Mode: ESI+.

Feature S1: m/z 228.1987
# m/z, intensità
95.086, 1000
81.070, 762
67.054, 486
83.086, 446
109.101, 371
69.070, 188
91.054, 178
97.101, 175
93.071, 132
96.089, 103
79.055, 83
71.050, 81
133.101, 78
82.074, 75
C13H26NO2+; most likely C13H22O2 as [M+NH4]+. No structure assigned. It comes off at 1773 s.
Peak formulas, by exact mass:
  133.101 C10H13+
  109.101 C8H13+
  97.101 C7H13+
  95.086 C7H11+
  93.071 C7H9+
  91.054 C7H7+
  83.086 C6H11+
  81.070 C6H9+
  79.055 C6H7+
  71.050 C4H7O+
  69.070 C5H9+
  67.054 C5H7+

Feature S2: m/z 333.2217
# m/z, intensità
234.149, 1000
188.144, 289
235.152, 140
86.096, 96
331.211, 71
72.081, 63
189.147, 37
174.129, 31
C19H29N2O3+; most likely C19H28N2O3 as [M+H]+. No structure assigned. It comes off at 1777 s.
Structure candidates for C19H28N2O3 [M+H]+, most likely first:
  CC(C)CC(NC(Cc1ccccc1)C(=O)O)C(=O)N1CCCC1 (in silico), p=0.15
  CC(C)CC(NC(Cc1ccccc1)C(=O)N1CCCC1)C(=O)O (in silico), p=0.03
  not listed, p=0.82
Peak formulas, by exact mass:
  234.149 C14H20NO2+
  188.144 C13H18N+
  86.096 C5H12N+
  72.081 C4H10N+

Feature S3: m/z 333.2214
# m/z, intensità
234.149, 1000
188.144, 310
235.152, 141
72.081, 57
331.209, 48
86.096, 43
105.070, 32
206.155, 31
C19H29N2O3+; most likely C19H28N2O3 as [M+H]+. No structure assigned. It comes off at 1778 s.
Structure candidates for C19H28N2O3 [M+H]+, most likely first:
  CC(C)CC(NC(Cc1ccccc1)C(=O)O)C(=O)N1CCCC1 (in silico), p=0.15
  CC(C)CC(NC(Cc1ccccc1)C(=O)N1CCCC1)C(=O)O (in silico), p=0.03
  not listed, p=0.82
Peak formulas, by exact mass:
  234.149 C14H20NO2+
  188.144 C13H18N+
  86.096 C5H12N+
  72.081 C4H10N+

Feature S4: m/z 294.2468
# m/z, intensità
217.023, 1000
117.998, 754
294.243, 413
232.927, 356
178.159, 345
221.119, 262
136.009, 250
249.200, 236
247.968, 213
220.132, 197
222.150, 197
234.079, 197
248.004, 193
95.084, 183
No confident formula. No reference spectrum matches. It comes off at 1779 s.

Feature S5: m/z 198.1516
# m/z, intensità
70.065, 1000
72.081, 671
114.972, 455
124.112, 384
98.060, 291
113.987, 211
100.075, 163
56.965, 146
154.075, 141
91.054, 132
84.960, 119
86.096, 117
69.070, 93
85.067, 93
No confident formula. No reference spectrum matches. It comes off at 1782 s.

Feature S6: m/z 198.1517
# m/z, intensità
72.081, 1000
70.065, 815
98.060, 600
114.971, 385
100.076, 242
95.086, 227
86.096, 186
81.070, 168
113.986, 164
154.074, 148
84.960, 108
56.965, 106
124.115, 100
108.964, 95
No confident formula. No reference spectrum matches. It comes off at 1784 s.

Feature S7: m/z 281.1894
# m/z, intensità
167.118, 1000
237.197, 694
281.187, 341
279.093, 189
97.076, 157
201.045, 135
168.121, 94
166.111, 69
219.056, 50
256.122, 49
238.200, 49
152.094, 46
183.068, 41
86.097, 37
Precursor loses CO2 to 237.197. Candidate ion formulas, none certain: C15H25N2O3+ 0.90. The first would be C15H24N2O3 as [M+H]+. If C15H25N2O3+: peaks explained: 237.197 C14H25N2O+, 167.118 C9H15N2O+, 97.076 C5H9N2+. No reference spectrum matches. It comes off at 1788 s.

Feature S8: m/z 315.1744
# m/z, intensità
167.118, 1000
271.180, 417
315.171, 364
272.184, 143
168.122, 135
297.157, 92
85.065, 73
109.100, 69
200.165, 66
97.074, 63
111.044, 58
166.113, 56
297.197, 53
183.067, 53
C18H23N2O3+; most likely C18H22N2O3 as [M+H]+. No structure assigned. A better scan would help confirm this. It comes off at 1788 s.
Peak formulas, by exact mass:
  315.171 precursor
  271.180 C17H23N2O+
  167.118 C9H15N2O+
  111.044 C6H7O2+
  109.100 C8H13+
  85.065 C5H9O+

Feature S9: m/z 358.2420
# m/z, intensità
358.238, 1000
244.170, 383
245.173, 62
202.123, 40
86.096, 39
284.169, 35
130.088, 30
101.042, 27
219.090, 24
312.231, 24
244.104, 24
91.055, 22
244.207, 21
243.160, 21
Ion formula probably C22H32NO3+. This spectrum alone may not be enough to confirm it. It comes off at 1788 s.
Peak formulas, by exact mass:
  358.238 precursor
  244.207 C17H26N+
  244.170 C16H22NO+
  202.123 C13H16NO+
  91.055 C7H7+
  86.096 C5H12N+

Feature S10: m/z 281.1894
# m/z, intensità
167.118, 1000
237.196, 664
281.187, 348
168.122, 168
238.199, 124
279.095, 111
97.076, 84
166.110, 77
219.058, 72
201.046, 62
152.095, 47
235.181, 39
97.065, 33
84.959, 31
Precursor loses CO2 to 237.196. Candidate ion formulas, none certain: C15H25N2O3+ 0.77. The first would be C15H24N2O3 as [M+H]+. If C15H25N2O3+: fragments: 237.196 C14H25N2O+, 167.118 C9H15N2O+, 97.076 C5H9N2+. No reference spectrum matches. It comes off at 1789 s.

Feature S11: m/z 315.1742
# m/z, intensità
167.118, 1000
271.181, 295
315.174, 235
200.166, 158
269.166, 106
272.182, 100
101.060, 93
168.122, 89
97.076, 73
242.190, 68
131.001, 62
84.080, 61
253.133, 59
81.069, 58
C18H23N2O3+; most likely C18H22N2O3 as [M+H]+. No structure assigned. A better scan would help confirm this. It comes off at 1791 s.
Peak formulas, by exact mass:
  315.174 precursor
  271.181 C17H23N2O+
  269.166 C17H21N2O+
  253.133 C16H17N2O+
  167.118 C9H15N2O+
  101.060 C5H9O2+
  97.076 C5H9N2+
  84.080 C5H10N+
  81.069 C6H9+

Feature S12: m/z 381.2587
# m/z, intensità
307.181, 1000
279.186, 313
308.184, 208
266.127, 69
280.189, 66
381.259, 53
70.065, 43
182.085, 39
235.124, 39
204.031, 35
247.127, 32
Candidate ion formulas, none certain: C24H33N2O2+ 0.14. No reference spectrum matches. It comes off at 1792 s.

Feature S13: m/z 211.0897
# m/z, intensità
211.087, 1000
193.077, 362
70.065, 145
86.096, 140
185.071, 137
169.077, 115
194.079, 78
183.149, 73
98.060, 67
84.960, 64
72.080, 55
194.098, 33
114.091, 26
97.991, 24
C13H11N2O+; most likely C13H10N2O as [M+H]+. No structure assigned. It comes off at 1793 s.

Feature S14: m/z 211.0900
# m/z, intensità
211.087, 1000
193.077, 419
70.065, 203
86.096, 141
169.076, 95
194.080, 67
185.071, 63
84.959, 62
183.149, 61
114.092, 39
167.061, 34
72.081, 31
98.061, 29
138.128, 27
C13H11N2O+; most likely C13H10N2O as [M+H]+. No structure assigned. It comes off at 1794 s.
Structure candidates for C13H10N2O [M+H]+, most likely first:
  1-acetyl beta carboline, CC(=O)c1nccc2c1[nH]c1ccccc12, p=0.10
  not listed, p=0.90
Peak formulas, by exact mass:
  211.087 precursor
  193.077 C13H9N2+
  185.071 C11H9N2O+
  169.076 C11H9N2+
  167.061 C11H7N2+

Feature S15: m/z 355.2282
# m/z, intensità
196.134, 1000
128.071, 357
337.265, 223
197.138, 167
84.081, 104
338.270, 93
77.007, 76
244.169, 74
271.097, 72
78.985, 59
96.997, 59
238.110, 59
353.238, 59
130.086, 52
Small ions: 128.071 C6H10NO2+, 84.081 C5H10N+. No confident formula. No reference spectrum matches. It comes off at 1794 s.

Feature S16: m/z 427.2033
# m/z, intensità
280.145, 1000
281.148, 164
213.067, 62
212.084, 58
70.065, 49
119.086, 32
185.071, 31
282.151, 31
C22H27N4O5+; most likely C22H26N4O5 as [M+H]+. No structure assigned. It comes off at 1797 s.
Structure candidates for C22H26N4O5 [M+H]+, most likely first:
  CC(C)CC(NC(=O)c1cc2c(cn1)[nH]c1ccccc12)C(=O)NC(C(=O)O)C(C)O, p=0.30
  CCC(C)C(NC(=O)c1cc2c(cn1)[nH]c1ccccc12)C(=O)NC(C(=O)O)C(C)O, p=0.29
  not listed, p=0.41
Peak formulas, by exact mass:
  280.145 C17H18N3O+
  213.067 C12H9N2O2+
  70.065 C4H8N+

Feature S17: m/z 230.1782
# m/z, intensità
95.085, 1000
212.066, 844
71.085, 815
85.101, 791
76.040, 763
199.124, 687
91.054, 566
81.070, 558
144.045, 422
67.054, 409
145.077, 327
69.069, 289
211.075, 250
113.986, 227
[M+H]+ of C12H23NO3; a weak lead is Gly-C10:0, CCCCCCCCCC(=O)NCC(=O)O or something close to it. Likely class: Carboxylic acids and derivatives. It comes off at 1798 s.
Structure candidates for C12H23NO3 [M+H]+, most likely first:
  Gly-C10:0, CCCCCCCCCC(=O)NCC(=O)O, p=0.44
  not listed, p=0.56
Peak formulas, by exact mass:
  95.085 C7H11+
  91.054 C7H7+
  85.101 C6H13+
  81.070 C6H9+
  76.040 C2H6NO2+
  71.085 C5H11+
  69.069 C5H9+
  67.054 C5H7+

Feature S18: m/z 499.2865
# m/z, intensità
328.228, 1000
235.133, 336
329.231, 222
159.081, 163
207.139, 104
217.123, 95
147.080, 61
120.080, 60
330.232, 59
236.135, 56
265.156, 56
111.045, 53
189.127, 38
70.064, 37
Small ions: 120.080 C8H10N+, 111.045 C6H7O2+. No confident formula. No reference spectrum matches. It comes off at 1799 s.

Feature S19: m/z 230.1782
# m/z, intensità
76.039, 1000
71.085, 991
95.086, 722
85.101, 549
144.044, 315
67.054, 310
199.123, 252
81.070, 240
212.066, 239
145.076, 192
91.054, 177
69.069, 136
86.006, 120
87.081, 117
[M+H]+ of C12H23NO3; a weak lead is Gly-C10:0, CCCCCCCCCC(=O)NCC(=O)O or something close to it. A better scan would help confirm this. It comes off at 1800 s.
Structure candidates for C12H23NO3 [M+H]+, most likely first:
  Gly-C10:0, CCCCCCCCCC(=O)NCC(=O)O, p=0.32
  not listed, p=0.68
Peak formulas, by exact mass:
  95.086 C7H11+
  91.054 C7H7+
  87.081 C5H11O+
  85.101 C6H13+
  81.070 C6H9+
  76.039 C2H6NO2+
  71.085 C5H11+
  69.069 C5H9+
  67.054 C5H7+

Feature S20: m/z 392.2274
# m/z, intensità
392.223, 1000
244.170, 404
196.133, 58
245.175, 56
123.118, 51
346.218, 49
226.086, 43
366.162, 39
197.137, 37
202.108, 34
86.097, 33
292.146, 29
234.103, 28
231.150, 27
Precursor loses CH2O2 to 346.218. Small ions: 86.097 C5H12N+. Candidate ion formulas, none certain: C25H30NO3+ 0.11. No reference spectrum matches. It comes off at 1806 s.

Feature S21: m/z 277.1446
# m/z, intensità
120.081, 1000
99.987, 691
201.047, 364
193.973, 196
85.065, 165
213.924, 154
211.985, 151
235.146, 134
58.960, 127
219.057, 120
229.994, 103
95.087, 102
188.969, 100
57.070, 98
Small ions: 85.065 C5H9O+, 57.070 C4H9+. No confident formula. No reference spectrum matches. It comes off at 1807 s.

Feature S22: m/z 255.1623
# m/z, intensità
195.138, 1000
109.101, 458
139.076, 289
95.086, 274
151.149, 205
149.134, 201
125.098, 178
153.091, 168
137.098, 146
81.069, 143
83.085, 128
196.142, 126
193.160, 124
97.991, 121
C14H23O4+; most likely C14H22O4 as [M+H]+. No structure assigned. It comes off at 1808 s.
Peak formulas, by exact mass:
  195.138 C12H19O2+
  153.091 C9H13O2+
  151.149 C11H19+
  139.076 C8H11O2+
  109.101 C8H13+
  95.086 C7H11+
  83.085 C6H11+

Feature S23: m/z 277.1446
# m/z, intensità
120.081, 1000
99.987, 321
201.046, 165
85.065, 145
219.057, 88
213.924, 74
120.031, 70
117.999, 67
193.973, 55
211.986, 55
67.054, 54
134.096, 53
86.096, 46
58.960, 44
Small ions: 85.065 C5H9O+, 67.054 C5H7+. No confident formula. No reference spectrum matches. It comes off at 1808 s.

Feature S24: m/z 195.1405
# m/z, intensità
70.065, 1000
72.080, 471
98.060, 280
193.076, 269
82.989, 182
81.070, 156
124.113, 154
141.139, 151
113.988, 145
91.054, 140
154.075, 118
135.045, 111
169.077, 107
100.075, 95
No confident formula. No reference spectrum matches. It comes off at 1808 s.

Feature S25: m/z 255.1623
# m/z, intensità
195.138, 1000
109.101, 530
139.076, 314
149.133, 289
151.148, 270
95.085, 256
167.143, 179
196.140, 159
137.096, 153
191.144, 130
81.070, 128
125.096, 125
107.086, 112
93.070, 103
C14H23O4+; most likely C14H22O4 as [M+H]+. No structure assigned. It comes off at 1809 s.
Peak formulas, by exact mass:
  195.138 C12H19O2+
  191.144 C13H19O+
  167.143 C11H19O+
  151.148 C11H19+
  149.133 C11H17+
  139.076 C8H11O2+
  137.096 C9H13O+
  125.096 C8H13O+
  109.101 C8H13+
  107.086 C8H11+
  95.085 C7H11+
  93.070 C7H9+
  81.070 C6H9+

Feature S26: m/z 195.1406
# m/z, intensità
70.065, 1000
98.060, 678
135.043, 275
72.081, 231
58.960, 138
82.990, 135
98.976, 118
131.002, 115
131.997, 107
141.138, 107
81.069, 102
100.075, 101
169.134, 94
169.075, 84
No confident formula. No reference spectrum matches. It comes off at 1810 s.

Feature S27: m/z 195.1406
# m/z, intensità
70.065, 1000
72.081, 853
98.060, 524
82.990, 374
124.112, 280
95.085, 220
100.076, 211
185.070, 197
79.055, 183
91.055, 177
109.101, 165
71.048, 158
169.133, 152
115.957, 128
No confident formula. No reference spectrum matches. It comes off at 1811 s.

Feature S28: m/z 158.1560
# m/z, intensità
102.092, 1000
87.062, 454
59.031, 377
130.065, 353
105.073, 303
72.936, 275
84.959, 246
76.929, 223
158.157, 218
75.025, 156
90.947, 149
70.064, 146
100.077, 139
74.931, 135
Ion formula probably C9H20NO+. A better scan would help confirm this. Some main peaks are unassigned, so the spectrum may be mixed. It comes off at 1813 s.

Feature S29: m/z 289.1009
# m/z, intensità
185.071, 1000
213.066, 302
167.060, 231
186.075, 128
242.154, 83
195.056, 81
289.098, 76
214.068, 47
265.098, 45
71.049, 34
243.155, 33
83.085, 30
C18H13N2O2+; most likely C18H12N2O2 as [M+H]+. No structure assigned. It comes off at 1814 s.
Structure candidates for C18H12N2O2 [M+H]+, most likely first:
  Eudistomin y1, O=C(c1ccc(O)cc1)c1nccc2c1[nH]c1ccccc12, p=0.45
  not listed, p=0.55
Peak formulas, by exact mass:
  289.098 precursor
  213.066 C12H9N2O2+
  195.056 C12H7N2O+
  185.071 C11H9N2O+
  167.060 C11H7N2+

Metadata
Mass spectrometer: maXis
Study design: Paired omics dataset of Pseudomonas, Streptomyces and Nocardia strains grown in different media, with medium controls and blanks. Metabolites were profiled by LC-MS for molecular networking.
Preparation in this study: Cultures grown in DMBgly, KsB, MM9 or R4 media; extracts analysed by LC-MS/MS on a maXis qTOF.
Run type: medium control
Medium: MM9
Dataset: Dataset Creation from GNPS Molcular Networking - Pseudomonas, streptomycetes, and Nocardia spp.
